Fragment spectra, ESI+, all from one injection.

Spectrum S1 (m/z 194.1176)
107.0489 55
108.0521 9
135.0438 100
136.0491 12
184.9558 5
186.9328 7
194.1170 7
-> Ion formula C11H16NO2+; adduct and structure open. This scan alone may not settle the call. Elutes at 0.9 min.
Peak assignments: m/z 107.0489 C7H7O+ (loss of C4H9NO); m/z 135.0438 C8H7O2+ (loss of C3H9N); m/z 194.1170 precursor

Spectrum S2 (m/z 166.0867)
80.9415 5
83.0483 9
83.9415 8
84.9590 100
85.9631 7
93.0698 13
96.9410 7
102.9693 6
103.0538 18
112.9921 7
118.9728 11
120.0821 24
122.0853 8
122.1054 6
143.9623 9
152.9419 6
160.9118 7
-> Ion formula probably C9H12NO2+. This scan alone may not settle the call. Much of the strong signal is not assigned to this ion. Elutes at 1.2 min.

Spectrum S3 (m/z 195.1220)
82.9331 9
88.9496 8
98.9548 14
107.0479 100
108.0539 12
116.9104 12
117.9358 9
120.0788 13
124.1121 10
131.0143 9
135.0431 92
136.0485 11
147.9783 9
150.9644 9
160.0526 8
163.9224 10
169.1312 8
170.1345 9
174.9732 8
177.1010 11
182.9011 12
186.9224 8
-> Ion formula probably C11H16NO2+. What was isolated is the M+1 isotope of that ion. Elutes at 1.4 min.

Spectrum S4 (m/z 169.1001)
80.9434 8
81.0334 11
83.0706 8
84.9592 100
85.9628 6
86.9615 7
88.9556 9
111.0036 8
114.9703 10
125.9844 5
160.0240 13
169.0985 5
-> Ion formula probably C13H13+. Possibly formed in the source. Much of the strong signal is not assigned to this ion. Elutes at 1.5 min.

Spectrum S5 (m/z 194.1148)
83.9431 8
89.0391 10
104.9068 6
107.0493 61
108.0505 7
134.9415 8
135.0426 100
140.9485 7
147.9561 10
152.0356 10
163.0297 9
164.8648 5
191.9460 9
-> Formula: undetermined. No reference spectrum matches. Elutes at 2.0 min.

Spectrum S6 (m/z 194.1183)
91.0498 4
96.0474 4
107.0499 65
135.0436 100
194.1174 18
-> Ion formula C11H16NO2+; adduct and structure open. This scan alone may not settle the call. Elutes at 2.2 min.
Peak assignments: m/z 107.0499 C7H7O+ (loss of C4H9NO); m/z 135.0436 C8H7O2+ (loss of C3H9N); m/z 194.1174 precursor

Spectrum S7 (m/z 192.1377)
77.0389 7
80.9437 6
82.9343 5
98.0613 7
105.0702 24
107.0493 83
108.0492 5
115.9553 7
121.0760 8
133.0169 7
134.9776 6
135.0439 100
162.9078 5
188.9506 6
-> Ion formula C12H18NO+; adduct and structure open. Elutes at 2.3 min.
Peak assignments: m/z 77.0389 C6H5+ (loss of C6H13NO); m/z 105.0702 C8H9+ (loss of C4H9NO); m/z 107.0493 C7H7O+ (loss of C5H11N)

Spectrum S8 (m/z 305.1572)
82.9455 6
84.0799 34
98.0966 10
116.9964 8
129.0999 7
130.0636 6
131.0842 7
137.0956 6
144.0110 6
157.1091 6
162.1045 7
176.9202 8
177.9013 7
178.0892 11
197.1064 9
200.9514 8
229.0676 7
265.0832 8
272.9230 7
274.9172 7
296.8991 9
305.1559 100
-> Low-mass fragments fit 98.0966 C6H12N+, 84.0799 C5H10N+. Often a marker: 84.0799 (lysine or pipecolate immonium); isomers are possible. Formula: undetermined. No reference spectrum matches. Elutes at 2.4 min.

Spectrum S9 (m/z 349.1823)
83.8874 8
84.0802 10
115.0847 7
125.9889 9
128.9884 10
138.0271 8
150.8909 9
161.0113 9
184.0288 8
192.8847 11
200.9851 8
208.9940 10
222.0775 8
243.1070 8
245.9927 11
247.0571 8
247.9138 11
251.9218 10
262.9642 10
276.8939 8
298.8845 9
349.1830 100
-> Ion formula probably C18H23F2N4O+. This scan alone may not settle the call. Elutes at 2.4 min.

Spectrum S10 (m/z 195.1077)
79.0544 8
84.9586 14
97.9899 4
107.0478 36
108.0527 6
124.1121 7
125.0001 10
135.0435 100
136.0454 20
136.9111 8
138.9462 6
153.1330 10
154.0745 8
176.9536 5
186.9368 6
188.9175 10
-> Low-mass fragments fit 124.1121 C8H14N+. Formula: undetermined. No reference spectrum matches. Elutes at 2.4 min.

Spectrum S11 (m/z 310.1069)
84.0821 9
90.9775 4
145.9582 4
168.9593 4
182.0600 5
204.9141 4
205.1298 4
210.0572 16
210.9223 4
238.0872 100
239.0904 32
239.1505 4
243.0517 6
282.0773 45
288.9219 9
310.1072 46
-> Ion C18H16NO4+, likely [M+H]+ of C18H15NO4; structure open. Elutes at 2.5 min.
Peak assignments: m/z 182.0600 C12H8NO+ (loss of C6H8O3); m/z 238.0872 C15H12NO2+ (loss of C3H4O2); m/z 282.0773 C16H12NO4+ (loss of C2H4); m/z 310.1072 precursor
Structure candidates for C18H15NO4 [M+H]+, most likely first: ethyl 4-(1,3-dioxo-4H-isoquinolin-2-yl)benzoate, CCOC(=O)c1ccc(N2C(=O)Cc3ccccc3C2=O)cc1 0.13; something else 0.87

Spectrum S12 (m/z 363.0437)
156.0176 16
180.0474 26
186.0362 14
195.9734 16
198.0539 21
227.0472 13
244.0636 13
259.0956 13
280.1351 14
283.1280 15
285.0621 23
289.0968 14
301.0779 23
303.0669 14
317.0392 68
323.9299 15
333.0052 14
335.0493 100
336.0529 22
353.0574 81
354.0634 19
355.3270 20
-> Neutral losses: CO to 335.0493, CH2O2 to 317.0392. Formula: undetermined. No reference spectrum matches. Elutes at 2.7 min.

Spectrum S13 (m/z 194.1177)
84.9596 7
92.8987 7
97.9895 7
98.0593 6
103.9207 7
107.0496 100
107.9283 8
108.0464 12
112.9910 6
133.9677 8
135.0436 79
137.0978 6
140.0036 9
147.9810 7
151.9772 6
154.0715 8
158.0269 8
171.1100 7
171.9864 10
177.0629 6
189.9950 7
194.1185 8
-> Ion formula C11H16NO2+; adduct and structure open. This scan alone may not settle the call. Elutes at 2.7 min.
Peak assignments: m/z 98.0593 C5H8NO+ (loss of C6H8O); m/z 107.0496 C7H7O+ (loss of C4H9NO); m/z 135.0436 C8H7O2+ (loss of C3H9N); m/z 194.1185 precursor
Structure candidates, most likely first: (4-carboxyphenyl)methyl-trimethylazanium, C[N+](C)(C)Cc1ccc(C(=O)O)cc1 as [M]+ 0.13; 2-phenyl-2-(trimethylazaniumyl)acetate, C[N+](C)(C)C(C(=O)[O-])c1ccccc1 as [M+H]+ 0.03; C[N+](C)(C)CC(=O)c1ccc(O)cc1 as [M]+ (in silico) 0.03; something else 0.81

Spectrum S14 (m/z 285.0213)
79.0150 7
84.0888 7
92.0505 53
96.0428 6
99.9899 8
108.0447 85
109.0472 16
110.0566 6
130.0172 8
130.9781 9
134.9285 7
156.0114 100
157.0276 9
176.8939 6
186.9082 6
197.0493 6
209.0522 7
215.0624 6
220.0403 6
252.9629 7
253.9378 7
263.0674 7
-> Likely Sulfachloropyridazine, Nc1ccc(S(=O)(=O)Nc2ccc(Cl)nn2)cc1 (C10H9ClN4O2S, [M+H]+). This scan alone may not settle the call. Elutes at 2.8 min.
Peak assignments: m/z 108.0447 C6H6NO+ (loss of C4H4ClN3OS); m/z 130.0172 C4H5ClN3+ (loss of C6H5NO2S); m/z 156.0114 C6H6NO2S+ (loss of C4H4ClN3); m/z 157.0276 C5H6ClN4+ (loss of C5H4O2S); m/z 197.0493 C7H9N4OS+ (loss of C3HClO)
Structure candidates for C10H9ClN4O2S [M+H]+, most likely first: Sulfachloropyridazine, Nc1ccc(S(=O)(=O)Nc2ccc(Cl)nn2)cc1 0.73; Sulfaclozine, Nc1ccc(S(=O)(=O)Nc2cncc(Cl)n2)cc1 0.04; something else 0.23

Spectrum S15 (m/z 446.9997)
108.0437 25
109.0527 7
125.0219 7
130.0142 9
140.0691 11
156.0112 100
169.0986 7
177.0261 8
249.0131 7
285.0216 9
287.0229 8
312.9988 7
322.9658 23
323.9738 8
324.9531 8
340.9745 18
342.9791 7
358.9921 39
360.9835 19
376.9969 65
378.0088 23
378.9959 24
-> Likely metal adduct ion. Elutes at 2.9 min.

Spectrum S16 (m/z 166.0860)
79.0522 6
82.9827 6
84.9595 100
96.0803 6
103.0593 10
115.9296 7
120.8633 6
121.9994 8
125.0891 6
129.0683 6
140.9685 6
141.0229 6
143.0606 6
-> Ion formula probably C9H12NO2+. Much of the strong signal is not assigned to this ion. Elutes at 3.1 min.

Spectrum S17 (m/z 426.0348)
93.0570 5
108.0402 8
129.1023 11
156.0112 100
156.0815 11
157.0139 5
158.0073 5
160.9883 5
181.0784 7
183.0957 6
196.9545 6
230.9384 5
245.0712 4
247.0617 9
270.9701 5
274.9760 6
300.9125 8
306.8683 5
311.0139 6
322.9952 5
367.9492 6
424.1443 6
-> Ion C15H16N5O4S3+, likely [M+H]+ of C15H15N5O4S3; structure open. This scan alone may not settle the call. Elutes at 3.3 min.
Peak assignments: m/z 156.0112 C6H6NO2S+; m/z 156.0815 C11H10N+; m/z 181.0784 C9H13N2S+; m/z 274.9760 C12H7N2S3+ (loss of C3H9N3O4); m/z 322.9952 C8H11N4O4S3+ (loss of C7H5N)
Structure candidates for C15H15N5O4S3 [M+H]+, most likely first: Cc1nnc(NS(=O)(=O)c2ccc(NS(=O)(=O)c3ccc(N)cc3)cc2)s1 (in silico) 0.14; something else 0.86

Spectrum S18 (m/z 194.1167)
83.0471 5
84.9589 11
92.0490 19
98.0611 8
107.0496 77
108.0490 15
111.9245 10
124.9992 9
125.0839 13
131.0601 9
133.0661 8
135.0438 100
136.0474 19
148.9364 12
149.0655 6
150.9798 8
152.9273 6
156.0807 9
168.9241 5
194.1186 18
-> Ion C11H16NO2+, likely [M+H]+ of C11H15NO2; structure open. This scan alone may not settle the call. Elutes at 3.4 min.
Peak assignments: m/z 92.0490 C6H6N+ (loss of C5H10O2); m/z 107.0496 C7H7O+ (loss of C4H9NO); m/z 135.0438 C8H7O2+ (loss of C3H9N); m/z 194.1186 precursor

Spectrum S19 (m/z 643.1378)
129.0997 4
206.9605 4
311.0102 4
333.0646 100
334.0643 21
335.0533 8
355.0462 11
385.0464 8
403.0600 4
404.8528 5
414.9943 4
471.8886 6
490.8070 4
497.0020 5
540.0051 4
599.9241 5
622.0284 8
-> Ion formula probably C24H28N8NaO8S2+. This scan alone may not settle the call. Elutes at 3.4 min.

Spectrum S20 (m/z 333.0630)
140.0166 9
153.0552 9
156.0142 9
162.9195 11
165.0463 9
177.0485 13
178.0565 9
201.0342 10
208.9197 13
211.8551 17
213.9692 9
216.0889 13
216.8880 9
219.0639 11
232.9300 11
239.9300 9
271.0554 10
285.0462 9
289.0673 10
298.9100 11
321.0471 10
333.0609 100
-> Ion formula C12H14N4NaO4S+; adduct and structure open. This ion alone may not settle the call. Elutes at 3.4 min.

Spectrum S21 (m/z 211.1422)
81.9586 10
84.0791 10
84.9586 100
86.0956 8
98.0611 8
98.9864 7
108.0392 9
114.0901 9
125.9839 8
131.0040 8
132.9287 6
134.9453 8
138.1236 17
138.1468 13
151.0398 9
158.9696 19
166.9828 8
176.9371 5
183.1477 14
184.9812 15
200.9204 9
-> Neutral losses: CO to 183.1477. Low-mass fragments fit 86.0956 C5H12N+. Formula: undetermined. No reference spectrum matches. Elutes at 3.5 min.

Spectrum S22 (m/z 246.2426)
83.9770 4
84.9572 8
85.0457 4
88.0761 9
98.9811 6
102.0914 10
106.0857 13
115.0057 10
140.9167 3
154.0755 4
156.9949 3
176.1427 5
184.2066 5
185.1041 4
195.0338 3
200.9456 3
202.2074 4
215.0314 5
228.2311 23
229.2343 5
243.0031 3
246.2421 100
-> Ion formula C14H32NO2+; adduct and structure open. Elutes at 3.6 min.

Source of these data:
Acquired on: maXis
Method: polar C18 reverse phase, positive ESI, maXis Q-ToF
Run type: pooled QC
Project: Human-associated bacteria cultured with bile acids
